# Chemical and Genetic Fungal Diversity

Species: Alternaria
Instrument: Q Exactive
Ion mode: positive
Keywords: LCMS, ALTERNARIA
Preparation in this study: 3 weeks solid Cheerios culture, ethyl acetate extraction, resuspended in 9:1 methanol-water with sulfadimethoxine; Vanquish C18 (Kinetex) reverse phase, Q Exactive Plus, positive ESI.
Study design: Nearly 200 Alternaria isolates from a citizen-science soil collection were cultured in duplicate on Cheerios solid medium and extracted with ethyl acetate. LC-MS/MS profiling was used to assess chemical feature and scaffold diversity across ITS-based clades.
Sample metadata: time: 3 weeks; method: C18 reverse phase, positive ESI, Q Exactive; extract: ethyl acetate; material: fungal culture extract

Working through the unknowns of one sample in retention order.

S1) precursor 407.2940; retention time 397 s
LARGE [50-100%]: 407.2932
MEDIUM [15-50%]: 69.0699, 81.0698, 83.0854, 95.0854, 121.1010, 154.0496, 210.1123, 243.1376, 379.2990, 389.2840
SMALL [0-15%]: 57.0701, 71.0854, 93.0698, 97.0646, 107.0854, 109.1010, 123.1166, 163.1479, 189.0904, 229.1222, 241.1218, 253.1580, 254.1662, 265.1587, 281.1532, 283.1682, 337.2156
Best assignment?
Neutral losses: H2O to 389.2840, CO to 379.2990. Low-mass fragments fit 163.1479 C12H19+, 154.0496 C7H8NO3+, 123.1166 C9H15+, 109.1010 C8H13+, 107.0854 C8H11+, 97.0646 C6H9O+, 95.0854 C7H11+, 93.0698 C7H9+, 83.0854 C6H11+, 81.0698 C6H9+, 71.0854 C5H11+, 69.0699 C5H9+, 57.0701 C4H9+.

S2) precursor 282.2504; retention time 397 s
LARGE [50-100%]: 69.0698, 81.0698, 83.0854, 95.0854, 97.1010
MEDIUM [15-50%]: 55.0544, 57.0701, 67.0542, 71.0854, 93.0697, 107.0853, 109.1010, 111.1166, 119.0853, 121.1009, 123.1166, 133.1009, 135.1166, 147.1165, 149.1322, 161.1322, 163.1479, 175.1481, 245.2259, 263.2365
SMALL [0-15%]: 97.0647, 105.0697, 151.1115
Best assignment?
Ion formula C18H33O2+; adduct and structure open. What was isolated is the M+1 isotope of that ion. Estimated probability 0.98.

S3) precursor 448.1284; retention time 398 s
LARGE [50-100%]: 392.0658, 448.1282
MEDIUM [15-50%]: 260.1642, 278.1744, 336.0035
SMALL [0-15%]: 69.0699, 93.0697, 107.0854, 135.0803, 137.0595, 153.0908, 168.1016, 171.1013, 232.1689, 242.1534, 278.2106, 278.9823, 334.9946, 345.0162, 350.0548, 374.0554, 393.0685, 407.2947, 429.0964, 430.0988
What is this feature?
Candidate ion formulas, none certain: C18H28NO8P2+, score 0.40. Neutral losses: C4H8 to 392.0658. Low-mass fragments fit 171.1013 C9H15O3+, 153.0908 C9H13O2+.

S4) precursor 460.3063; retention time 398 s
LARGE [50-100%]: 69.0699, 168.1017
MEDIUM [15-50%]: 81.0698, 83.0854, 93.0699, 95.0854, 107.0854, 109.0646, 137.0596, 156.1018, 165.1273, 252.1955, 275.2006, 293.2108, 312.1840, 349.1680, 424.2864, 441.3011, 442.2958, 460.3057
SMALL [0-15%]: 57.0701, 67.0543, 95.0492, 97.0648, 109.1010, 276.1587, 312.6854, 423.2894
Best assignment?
Ion formula probably C27H42NO5+. Estimated probability 0.76.
Peak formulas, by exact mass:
  m/z 57.0701 C4H9+
  m/z 67.0543 C5H7+
  m/z 69.0699 C5H9+
  m/z 81.0698 C6H9+
  m/z 83.0854 C6H11+
  m/z 93.0699 C7H9+
  m/z 95.0492 C6H7O+
  m/z 95.0854 C7H11+
  m/z 97.0648 C6H9O+
  m/z 107.0854 C8H11+
  m/z 109.0646 C7H9O+
  m/z 109.1010 C8H13+
  m/z 137.0596 C8H9O2+
  m/z 156.1018 C8H14NO2+
  m/z 165.1273 C11H17O+
  m/z 168.1017 C9H14NO2+
  m/z 252.1955 C15H26NO2+
  m/z 275.2006 C18H27O2+
  m/z 276.1587 C16H22NO3+
  m/z 293.2108 C18H29O3+
  m/z 442.2958 C27H40NO4+
  m/z 460.3057 C27H42NO5+ (precursor)

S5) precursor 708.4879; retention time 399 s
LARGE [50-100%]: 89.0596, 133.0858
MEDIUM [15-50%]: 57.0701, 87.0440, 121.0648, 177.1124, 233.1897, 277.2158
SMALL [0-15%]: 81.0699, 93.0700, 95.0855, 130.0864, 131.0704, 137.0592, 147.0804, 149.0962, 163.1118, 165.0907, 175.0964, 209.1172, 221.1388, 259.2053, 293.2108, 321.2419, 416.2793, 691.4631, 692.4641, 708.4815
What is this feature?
[M+NH4]+ of C36H66O12; best candidate, uncertain: Octoxynol-11, CC(C)(C)CC(C)(C)c1ccc(OCCOCCOCCOCCOCCOCCOCCOCCOCCOCCOCCO)cc1. Estimated probability 0.64.
Chance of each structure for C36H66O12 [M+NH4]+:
  Octoxynol-11, CC(C)(C)CC(C)(C)c1ccc(OCCOCCOCCOCCOCCOCCOCCOCCOCCOCCOCCO)cc1 (0.64)
  CCCCCCCCc1ccc(OCCOCCOCCOCCOCCOCCOCCOCCOCCOCCOCCO)cc1 (0.03)
  not listed (0.33)
Peak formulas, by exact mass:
  m/z 57.0701 C4H9+
  m/z 81.0699 C6H9+
  m/z 87.0440 C4H7O2+
  m/z 89.0596 C4H9O2+
  m/z 121.0648 C8H9O+
  m/z 131.0704 C6H11O3+
  m/z 133.0858 C6H13O3+
  m/z 147.0804 C10H11O+
  m/z 149.0962 C10H13O+
  m/z 165.0907 C10H13O2+
  m/z 175.0964 C8H15O4+
  m/z 177.1124 C8H17O4+
  m/z 233.1897 C16H25O+
  m/z 277.2158 C18H29O2+
  m/z 321.2419 C20H33O3+
  m/z 691.4631 C36H67O12+
  m/z 708.4815 C36H70NO12+ (precursor)

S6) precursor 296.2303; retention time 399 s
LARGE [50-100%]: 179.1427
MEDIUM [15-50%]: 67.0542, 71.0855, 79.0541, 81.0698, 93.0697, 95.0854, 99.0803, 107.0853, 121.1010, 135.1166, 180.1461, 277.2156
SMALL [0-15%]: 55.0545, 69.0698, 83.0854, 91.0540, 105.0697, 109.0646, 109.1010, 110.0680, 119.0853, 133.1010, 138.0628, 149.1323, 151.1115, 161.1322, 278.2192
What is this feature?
Tentatively the lipid FA 18:3;O (C18H30O3, [M+H]+). What was isolated is the M+1 isotope of that ion. Estimated probability 0.66.

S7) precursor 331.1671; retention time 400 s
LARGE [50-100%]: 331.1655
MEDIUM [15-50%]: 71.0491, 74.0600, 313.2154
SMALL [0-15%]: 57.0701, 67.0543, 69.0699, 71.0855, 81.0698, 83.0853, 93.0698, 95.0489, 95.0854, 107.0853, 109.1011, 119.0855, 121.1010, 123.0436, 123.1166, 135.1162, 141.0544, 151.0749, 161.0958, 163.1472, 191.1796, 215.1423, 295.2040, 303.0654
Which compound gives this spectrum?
Low-mass fragments fit 141.0544 C7H9O3+, 135.1162 C10H15+, 123.1166 C9H15+, 123.0436 C7H7O2+, 119.0855 C9H11+, 109.1011 C8H13+, 107.0853 C8H11+, 95.0854 C7H11+, 95.0489 C6H7O+, 93.0698 C7H9+, 83.0853 C6H11+, 81.0698 C6H9+, 74.0600 C3H8NO+, 71.0855 C5H11+, 71.0491 C4H7O+, 69.0699 C5H9+, 67.0543 C5H7+, 57.0701 C4H9+.

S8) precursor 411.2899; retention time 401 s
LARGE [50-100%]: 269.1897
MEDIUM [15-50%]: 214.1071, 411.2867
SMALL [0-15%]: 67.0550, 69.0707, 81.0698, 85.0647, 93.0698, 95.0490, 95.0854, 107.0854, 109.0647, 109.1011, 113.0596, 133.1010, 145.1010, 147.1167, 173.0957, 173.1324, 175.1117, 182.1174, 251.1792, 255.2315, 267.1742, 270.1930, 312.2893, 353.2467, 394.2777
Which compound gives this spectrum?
Ion C27H39O3+, likely [M+H]+ of C27H38O3; structure open. Estimated probability 0.85.
Chance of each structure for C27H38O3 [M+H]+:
  C=C1CCC2(OC1)OC1CC3C4CCC5CC(=O)C=CC5(C)C4CCC3(C)C1C2C (in silico) (0.18)
  not listed (0.82)
Peak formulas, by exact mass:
  m/z 67.0550 C5H7+
  m/z 69.0707 C5H9+
  m/z 81.0698 C6H9+
  m/z 85.0647 C5H9O+
  m/z 93.0698 C7H9+
  m/z 95.0490 C6H7O+
  m/z 95.0854 C7H11+
  m/z 107.0854 C8H11+
  m/z 109.0647 C7H9O+
  m/z 113.0596 C6H9O2+
  m/z 133.1010 C10H13+
  m/z 145.1010 C11H13+
  m/z 147.1167 C11H15+
  m/z 173.0957 C12H13O+
  m/z 173.1324 C13H17+
  m/z 175.1117 C12H15O+
  m/z 251.1792 C19H23+
  m/z 255.2315 C16H31O2+
  m/z 267.1742 C19H23O+
  m/z 269.1897 C19H25O+
  m/z 353.2467 C24H33O2+
  m/z 411.2867 C27H39O3+ (precursor)
